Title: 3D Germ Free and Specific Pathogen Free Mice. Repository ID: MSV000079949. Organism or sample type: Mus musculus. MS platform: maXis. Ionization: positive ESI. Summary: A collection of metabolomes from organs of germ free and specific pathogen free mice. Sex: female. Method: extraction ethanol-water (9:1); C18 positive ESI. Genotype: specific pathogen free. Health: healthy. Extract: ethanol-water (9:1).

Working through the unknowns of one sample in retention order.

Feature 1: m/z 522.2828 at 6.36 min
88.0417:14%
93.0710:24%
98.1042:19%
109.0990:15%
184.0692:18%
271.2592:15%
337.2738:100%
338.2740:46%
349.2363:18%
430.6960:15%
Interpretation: Ion formula probably C24H45NO9P+.

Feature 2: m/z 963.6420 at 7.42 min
235.0223:11%
341.3048:31% = C21H41O3+
368.4507:10%
464.3115:14% = C23H47NO6P+
482.3203:100%
483.3282:25%
499.2316:15%
504.3657:11%
861.2000:11%
895.7832:11%
Interpretation: Ion formula probably C46H97N2O14P2+. This scan alone may not settle the call. Confidence 0.73.

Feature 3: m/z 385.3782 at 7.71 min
80.9515:15%
99.1187:11%
144.9609:12%
207.2116:12% = C15H27+
225.0459:15%
275.0929:11%
285.1785:11%
323.2191:10%
324.3246:100% = C21H42NO+ (loss of C2H7NO)
325.3313:24%
Interpretation: Ion formula probably C23H49N2O2+. This scan alone may not settle the call. Confidence 0.79.
Possible structures for C23H48N2O2 [M+H]+ (probability): N,N-dimethyl-3-(octadecanoylamino)propan-1-amine oxide, CCCCCCCCCCCCCCCCCC(=O)NCCC[N+](C)(C)[O-] 0.13; not listed 0.87
